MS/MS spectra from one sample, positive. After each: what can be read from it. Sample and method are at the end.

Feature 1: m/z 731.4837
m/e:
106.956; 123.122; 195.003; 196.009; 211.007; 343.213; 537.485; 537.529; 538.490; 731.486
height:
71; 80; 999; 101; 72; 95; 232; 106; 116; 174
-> Ion formula probably C37H73NaO10P+. Elutes at 7.4 min.
Annotated peaks: 537.529: C35H69O3+

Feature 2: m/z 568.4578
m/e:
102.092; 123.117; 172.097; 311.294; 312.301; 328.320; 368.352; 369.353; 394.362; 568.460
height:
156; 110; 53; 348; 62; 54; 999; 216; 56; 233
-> Likely formula C33H61NO6 ([M+H]+, ion C33H62NO6+). Confidence 0.80. Elutes at 7.9 min.
Annotated peaks: 568.460: C33H62NO6+ (precursor); 368.352: C23H46NO2+; 328.320: C20H42NO2+; 311.294: C20H39O2+; 172.097: C8H14NO3+; 123.117: C9H15+; 102.092: C5H12NO+
Chance of each structure for C33H61NO6 [M+H]+: CCCCCCCCCCCCCCCCCC(=O)OCCN1C(C)(C)CC(OC(=O)CCC(=O)O)CC1(C)C (in silico) (0.21); other (0.79)

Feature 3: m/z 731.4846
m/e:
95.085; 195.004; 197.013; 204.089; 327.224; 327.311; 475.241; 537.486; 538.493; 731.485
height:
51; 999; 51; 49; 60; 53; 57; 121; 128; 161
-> Ion formula probably C37H73NaO10P+. Elutes at 7.7 min.
Annotated peaks: 731.485: C37H73NaO10P+ (precursor); 475.241: C21H41NaO8P+; 95.085: C7H11+

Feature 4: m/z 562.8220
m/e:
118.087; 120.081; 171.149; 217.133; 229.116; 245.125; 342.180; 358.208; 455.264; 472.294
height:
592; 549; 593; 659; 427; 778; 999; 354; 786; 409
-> Fragments with one fitting formula: 118.087 C5H12NO2+. Elutes at 4.1 min.

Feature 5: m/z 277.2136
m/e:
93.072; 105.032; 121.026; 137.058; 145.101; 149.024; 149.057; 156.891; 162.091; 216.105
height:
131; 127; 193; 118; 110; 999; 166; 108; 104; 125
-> Ion formula probably C18H29O2+. A better scan would help confirm this. Some main peaks are unassigned, so the spectrum may be mixed. Elutes at 7.9 min.

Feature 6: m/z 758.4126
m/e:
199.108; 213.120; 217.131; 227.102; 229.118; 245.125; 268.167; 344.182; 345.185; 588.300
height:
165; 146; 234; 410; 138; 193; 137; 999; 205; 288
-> Likely formula C37H55N7O10 ([M+H]+, ion C37H56N7O10+). A better scan would help confirm this. Confidence 0.80. Elutes at 3.7 min.
Annotated peaks: 245.125: C9H17N4O4+; 213.120: C5H17N4O5+; 199.108: C9H15N2O3+
Chance of each structure for C37H55N7O10 [M+H]+: CC(NC(=O)C(N)C(C)C)C(=O)N1CCCC1C(=O)NC(Cc1ccccc1)C(=O)N1CCCC1C(=O)NC(CCC(=O)O)C(=O)NC(C(=O)O)C(C)C (in silico) (0.16); other (0.84)

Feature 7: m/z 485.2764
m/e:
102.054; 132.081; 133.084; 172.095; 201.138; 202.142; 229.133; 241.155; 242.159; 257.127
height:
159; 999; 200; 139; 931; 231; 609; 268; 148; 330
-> Likely formula C26H36N4O5 ([M+H]+, ion C26H37N4O5+). Likely class: Carboxylic acids and derivatives. A better scan would help confirm this. Confidence 0.79. Elutes at 4.0 min.
Annotated peaks: 241.155: C12H21N2O3+; 229.133: C14H17N2O+; 201.138: C13H17N2+; 132.081: C9H10N+

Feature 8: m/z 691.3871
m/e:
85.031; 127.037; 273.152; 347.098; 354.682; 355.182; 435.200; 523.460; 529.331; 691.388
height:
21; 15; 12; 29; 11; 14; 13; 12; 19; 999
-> Composition C32H60NaO14+; not identified further. Another ion of the same compound would help confirm this. Elutes at 6.8 min.

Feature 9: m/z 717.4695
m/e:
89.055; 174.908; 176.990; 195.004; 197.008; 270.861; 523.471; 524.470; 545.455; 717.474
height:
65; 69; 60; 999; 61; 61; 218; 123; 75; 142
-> Ion formula probably C36H71NaO10P+. Elutes at 8.0 min.

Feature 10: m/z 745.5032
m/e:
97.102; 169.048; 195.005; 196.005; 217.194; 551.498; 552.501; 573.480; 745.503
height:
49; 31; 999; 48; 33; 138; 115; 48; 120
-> Likely formula C38H75O10P ([M+Na]+, ion C38H75NaO10P+). Likely class: Glycerophospholipids. Confidence 0.86. Elutes at 8.3 min.
Annotated peaks: 745.503: C38H75NaO10P+ (precursor); 97.102: C7H13+

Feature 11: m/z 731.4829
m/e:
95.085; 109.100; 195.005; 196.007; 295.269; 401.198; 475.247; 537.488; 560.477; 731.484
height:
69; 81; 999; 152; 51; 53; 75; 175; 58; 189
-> Ion formula probably C37H73NaO10P+. Elutes at 7.7 min.
Annotated peaks: 731.484: C37H73NaO10P+ (precursor); 95.085: C7H11+

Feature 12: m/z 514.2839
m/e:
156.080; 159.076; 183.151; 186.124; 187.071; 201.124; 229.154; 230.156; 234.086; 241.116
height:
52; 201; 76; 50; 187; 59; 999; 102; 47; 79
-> Likely formula C23H39N5O8 ([M+H]+, ion C23H40N5O8+). A better scan would help confirm this. Confidence 0.89. Elutes at 3.2 min.
Annotated peaks: 229.154: C11H21N2O3+; 201.124: C9H17N2O3+; 187.071: C7H11N2O4+; 186.124: C8H16N3O2+; 183.151: C10H19N2O+; 159.076: C6H11N2O3+; 156.080: C11H10N+

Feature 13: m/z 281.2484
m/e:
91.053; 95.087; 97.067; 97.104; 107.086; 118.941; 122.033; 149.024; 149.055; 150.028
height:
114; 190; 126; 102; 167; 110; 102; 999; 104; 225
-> Ion formula probably C18H33O2+. A better scan would help confirm this. Some main peaks are unassigned, so the spectrum may be mixed. Elutes at 7.5 min.

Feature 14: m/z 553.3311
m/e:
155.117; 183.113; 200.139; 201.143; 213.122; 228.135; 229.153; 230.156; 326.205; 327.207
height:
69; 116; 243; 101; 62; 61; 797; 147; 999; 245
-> [M+H]+ of C26H44N6O7; a weak lead is CCC(C)C(NC(=O)C(N)CC(N)=O)C(=O)N1CCCC1C(=O)N1CCCC1C(=O)NC(CC(C)C)C(=O)O or something close to it. Likely class: Polypeptides. Confidence 0.52. Elutes at 3.5 min.
Annotated peaks: 229.153: C11H21N2O3+; 228.135: C10H18N3O3+; 200.139: C9H18N3O2+; 183.113: C9H15N2O2+; 155.117: C8H15N2O+
Chance of each structure for C26H44N6O7 [M+H]+: CCC(C)C(NC(=O)C(N)CC(N)=O)C(=O)N1CCCC1C(=O)N1CCCC1C(=O)NC(CC(C)C)C(=O)O (0.30); CCC(C)C(NC(=O)C1CCCN1C(=O)C1CCCN1C(=O)C(NC(=O)C(N)CC(N)=O)C(C)CC)C(=O)O (in silico) (0.10); other (0.60)

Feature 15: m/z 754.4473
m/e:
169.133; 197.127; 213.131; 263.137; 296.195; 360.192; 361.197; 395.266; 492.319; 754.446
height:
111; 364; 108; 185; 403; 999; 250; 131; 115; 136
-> Likely formula C39H59N7O8 ([M+H]+, ion C39H60N7O8+). Likely class: Polypeptides. Confidence 0.87. Elutes at 4.0 min.
Annotated peaks: 754.446: C39H60N7O8+ (precursor); 169.133: C9H17N2O+
Chance of each structure for C39H59N7O8 [M+H]+: CC(C)C(N)C(=O)N1CCCC1C(=O)NC(C(=O)NC(C(=O)N1CCCC1C(=O)N1CCCC1C(=O)NC(Cc1ccccc1)C(=O)O)C(C)C)C(C)C (in silico) (0.19); CC(C)C(NC(=O)C1CCCN1)C(=O)NC(C(=O)NC(C(=O)N1CCCC1C(=O)N1CCCC1C(=O)NC(Cc1ccccc1)C(=O)O)C(C)C)C(C)C (in silico) (0.03); other (0.78)

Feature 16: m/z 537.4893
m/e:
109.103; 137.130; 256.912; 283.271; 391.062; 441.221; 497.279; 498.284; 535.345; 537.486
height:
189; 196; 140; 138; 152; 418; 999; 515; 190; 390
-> Ion formula probably C34H65O4+. A better scan would help confirm this. Some main peaks are unassigned, so the spectrum may be mixed. Elutes at 8.6 min.

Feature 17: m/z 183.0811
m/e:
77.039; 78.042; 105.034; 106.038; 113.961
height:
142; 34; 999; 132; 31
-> [M+H]+ of C13H10O, probably Benzophenone, O=C(c1ccccc1)c1ccccc1. Likely class: Benzene and substituted derivatives. Confidence 0.85. Elutes at 5.8 min.
Annotated peaks: 105.034: C7H5O+ benzoyl; 77.039: C6H5+ phenyl
Chance of each structure for C13H10O [M+H]+: Benzophenone, O=C(c1ccccc1)c1ccccc1 (0.85); other (0.15)

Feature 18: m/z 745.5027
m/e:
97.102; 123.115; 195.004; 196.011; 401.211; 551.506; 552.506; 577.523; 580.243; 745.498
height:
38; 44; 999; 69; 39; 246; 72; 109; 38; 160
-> Likely formula C38H75O10P ([M+Na]+, ion C38H75NaO10P+). Confidence 0.84. Elutes at 8.2 min.

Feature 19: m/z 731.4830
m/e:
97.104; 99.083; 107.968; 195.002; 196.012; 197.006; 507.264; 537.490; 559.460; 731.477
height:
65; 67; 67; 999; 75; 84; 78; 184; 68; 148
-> Likely formula C37H73O10P ([M+Na]+, ion C37H73NaO10P+). Likely class: Glycerophospholipids. Confidence 0.75. Elutes at 7.4 min.
Annotated peaks: 731.477: C37H73NaO10P+ (precursor); 507.264: C22H45NaO9P+; 195.002: C3H9NaO6P+

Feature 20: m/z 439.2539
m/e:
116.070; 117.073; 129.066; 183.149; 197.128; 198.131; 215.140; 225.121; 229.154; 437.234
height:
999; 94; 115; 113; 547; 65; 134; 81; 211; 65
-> Likely formula C21H34N4O6 ([M+H]+, ion C21H35N4O6+). Confidence 0.84. Elutes at 3.5 min.
Annotated peaks: 229.154: C11H21N2O3+; 215.140: C10H19N2O3+; 197.128: C10H17N2O2+; 183.149: C10H19N2O+; 129.066: C5H9N2O2+; 116.070: C5H10NO2+

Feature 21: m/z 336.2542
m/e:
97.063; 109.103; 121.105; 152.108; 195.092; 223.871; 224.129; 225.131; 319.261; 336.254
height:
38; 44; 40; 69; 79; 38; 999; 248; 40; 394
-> Likely formula C20H33NO3 ([M+H]+, ion C20H34NO3+). Confidence 0.73. Elutes at 8.2 min.
Annotated peaks: 336.254: C20H34NO3+ (precursor); 224.129: C12H18NO3+; 152.108: C9H14NO+; 109.103: C8H13+

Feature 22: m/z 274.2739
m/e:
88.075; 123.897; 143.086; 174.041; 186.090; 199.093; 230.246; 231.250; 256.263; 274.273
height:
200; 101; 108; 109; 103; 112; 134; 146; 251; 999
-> Ion formula probably C16H36NO2+. Elutes at 5.3 min.

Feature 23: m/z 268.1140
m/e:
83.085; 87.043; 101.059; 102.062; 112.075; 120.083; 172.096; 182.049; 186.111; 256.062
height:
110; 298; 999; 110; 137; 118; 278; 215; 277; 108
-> Fragments with one fitting formula: 87.043 C4H7O2+, 83.085 C6H11+. Elutes at 3.5 min.

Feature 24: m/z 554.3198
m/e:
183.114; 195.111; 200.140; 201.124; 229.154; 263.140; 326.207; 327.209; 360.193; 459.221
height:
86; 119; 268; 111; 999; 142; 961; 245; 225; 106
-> Ion formula probably C26H44N5O8+. Confidence 0.54. Elutes at 3.6 min.
Annotated peaks: 459.221: C23H31N4O6+; 263.140: C14H19N2O3+; 229.154: C11H21N2O3+; 201.124: C9H17N2O3+; 200.140: C9H18N3O2+; 183.114: C9H15N2O2+

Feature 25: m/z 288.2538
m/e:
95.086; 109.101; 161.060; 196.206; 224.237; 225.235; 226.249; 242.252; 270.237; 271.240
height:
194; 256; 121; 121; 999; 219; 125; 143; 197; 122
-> Ion formula probably C16H34NO3+. Some main peaks are unassigned, so the spectrum may be mixed. Elutes at 5.3 min.

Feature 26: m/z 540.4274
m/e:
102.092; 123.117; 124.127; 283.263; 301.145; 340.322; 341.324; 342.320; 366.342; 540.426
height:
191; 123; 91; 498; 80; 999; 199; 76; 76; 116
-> Likely formula C31H57NO6 ([M+H]+, ion C31H58NO6+). Likely class: Fatty Acyls. Confidence 0.75. Elutes at 7.4 min.
Annotated peaks: 540.426: C31H58NO6+ (precursor); 340.322: C21H42NO2+; 283.263: C18H35O2+; 123.117: C9H15+; 102.092: C5H12NO+
Chance of each structure for C31H57NO6 [M+H]+: CCCCCCCCCCCCCCCC(=O)OCCN1C(C)(C)CC(OC(=O)CCC(=O)O)CC1(C)C (in silico) (0.23); other (0.77)

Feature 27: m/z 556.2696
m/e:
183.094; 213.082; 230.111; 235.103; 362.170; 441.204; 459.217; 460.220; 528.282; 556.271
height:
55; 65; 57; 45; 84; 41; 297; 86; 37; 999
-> Likely formula C26H39N5O7 ([M+Na]+, ion C26H39N5NaO7+). Another ion of the same compound would help confirm this. Confidence 0.76. Elutes at 3.3 min.
Annotated peaks: 556.271: C26H39N5NaO7+ (precursor); 528.282: C25H39N5NaO6+; 213.082: C4H13N4O6+

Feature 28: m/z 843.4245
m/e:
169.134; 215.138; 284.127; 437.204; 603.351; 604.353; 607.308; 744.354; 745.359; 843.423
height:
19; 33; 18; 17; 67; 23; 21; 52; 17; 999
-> Likely formula C38H60N8O12 ([M+Na]+, ion C38H60N8NaO12+). Another ion of the same compound would help confirm this. Confidence 0.87. Elutes at 3.8 min.
Annotated peaks: 843.423: C38H60N8NaO12+ (precursor); 169.134: C9H17N2O+

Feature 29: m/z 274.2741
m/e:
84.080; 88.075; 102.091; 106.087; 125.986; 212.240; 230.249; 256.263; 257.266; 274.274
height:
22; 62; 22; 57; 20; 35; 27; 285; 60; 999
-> Composition C16H36NO2+; not identified further. Confidence 0.97. Elutes at 5.3 min.
Annotated peaks: 274.274: C16H36NO2+ (precursor); 256.263: C16H34NO+; 230.249: C14H32NO+; 106.087: C4H12NO2+; 102.091: C5H12NO+; 88.075: C4H10NO+; 84.080: C5H10N+
Chance of each structure: Palmitic acid, CCCCCCCCCCCCCCCC(=O)O as [M+NH4]+ (0.20); Lauryldiethanolamine, CCCCCCCCCCCCN(CCO)CCO as [M+H]+ (0.09); other (0.71)

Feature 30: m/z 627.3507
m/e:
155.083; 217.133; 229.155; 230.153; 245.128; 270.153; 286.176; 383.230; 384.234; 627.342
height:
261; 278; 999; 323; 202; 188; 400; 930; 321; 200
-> Likely formula C32H46N6O7 ([M+H]+, ion C32H47N6O7+). Confidence 0.75. Elutes at 3.7 min.
Annotated peaks: 286.176: C13H24N3O4+; 245.128: C14H17N2O2+; 230.153: C15H20NO+; 229.155: C11H21N2O3+; 217.133: C13H17N2O+; 155.083: C7H11N2O2+
Chance of each structure for C32H46N6O7 [M+H]+: Isoleucine, L-prolyl-phenylalanyl-prolylglycyl-prolyl-, CCC(C)C(NC(=O)C1CCCN1C(=O)CNC(=O)C1CCCN1C(=O)C(Cc1ccccc1)NC(=O)C1CCCN1)C(=O)O (0.48); other (0.52)

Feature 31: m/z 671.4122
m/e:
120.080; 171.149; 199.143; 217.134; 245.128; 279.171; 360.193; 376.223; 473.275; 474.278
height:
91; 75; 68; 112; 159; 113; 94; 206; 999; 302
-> [M+H]+ of C35H54N6O7; a weak lead is CC(C)CC(NC(=O)C(Cc1ccccc1)NC(=O)C1CCCN1C(=O)C1CCCN1C(=O)C(NC(=O)C(N)C(C)C)C(C)C)C(=O)O or something close to it. Likely class: Polypeptides. Confidence 0.58. Elutes at 4.1 min.
Annotated peaks: 279.171: C15H23N2O3+; 245.128: C14H17N2O2+; 217.134: C13H17N2O+; 199.143: C10H19N2O2+; 171.149: C9H19N2O+; 120.080: C8H10N+
Chance of each structure for C35H54N6O7 [M+H]+: CC(C)CC(NC(=O)C(Cc1ccccc1)NC(=O)C1CCCN1C(=O)C1CCCN1C(=O)C(NC(=O)C(N)C(C)C)C(C)C)C(=O)O (0.58); CCC(C)C(NC(=O)C(Cc1ccccc1)NC(=O)C1CCCN1C(=O)C1CCCN1C(=O)C(NC(=O)C(N)C(C)C)C(C)C)C(=O)O (in silico) (0.05); other (0.37)

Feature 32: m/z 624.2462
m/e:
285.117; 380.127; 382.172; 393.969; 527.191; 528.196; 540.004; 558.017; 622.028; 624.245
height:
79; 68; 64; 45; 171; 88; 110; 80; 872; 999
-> Likely formula C29H39N5O7S ([M+Na]+, ion C29H39N5NaO7S+). Elutes at 4.0 min.

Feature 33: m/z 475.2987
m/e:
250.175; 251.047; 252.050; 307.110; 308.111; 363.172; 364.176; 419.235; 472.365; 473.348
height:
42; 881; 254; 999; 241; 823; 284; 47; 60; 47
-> Likely formula C28H43O4P ([M+H]+, ion C28H44O4P+). Confidence 0.87. Elutes at 8.7 min.
Annotated peaks: 419.235: C24H36O4P+; 363.172: C20H28O4P+; 307.110: C16H20O4P+
Chance of each structure for C28H43O4P [M+H]+: bis(2,4-ditert-butylphenyl) hydrogen phosphate, CC(C)(C)c1ccc(OP(=O)(O)Oc2ccc(C(C)(C)C)cc2C(C)(C)C)c(C(C)(C)C)c1 (0.30); bis(2,6-ditert-butylphenyl) hydrogen phosphate, CC(C)(C)c1cccc(C(C)(C)C)c1OP(=O)(O)Oc1c(C(C)(C)C)cccc1C(C)(C)C (0.07); CC(C)(C)CC(C)(C)c1ccc(OP(=O)(O)Oc2ccc(C(C)(C)CC(C)(C)C)cc2)cc1 (0.04); bis(3,5-ditert-butylphenyl) hydrogen phosphate, CC(C)(C)c1cc(OP(=O)(O)Oc2cc(C(C)(C)C)cc(C(C)(C)C)c2)cc(C(C)(C)C)c1 (0.03); other (0.56)

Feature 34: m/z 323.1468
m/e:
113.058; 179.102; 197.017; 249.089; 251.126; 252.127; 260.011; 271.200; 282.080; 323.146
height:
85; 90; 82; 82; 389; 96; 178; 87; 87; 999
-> Unknown. Elutes at 5.7 min.

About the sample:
Source given for the study: environmental samples
MS platform: maXis
Preparation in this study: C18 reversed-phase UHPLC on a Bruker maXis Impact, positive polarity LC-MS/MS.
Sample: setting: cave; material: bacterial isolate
Study: Cave Bacteria Metabolic Profiling
MassIVE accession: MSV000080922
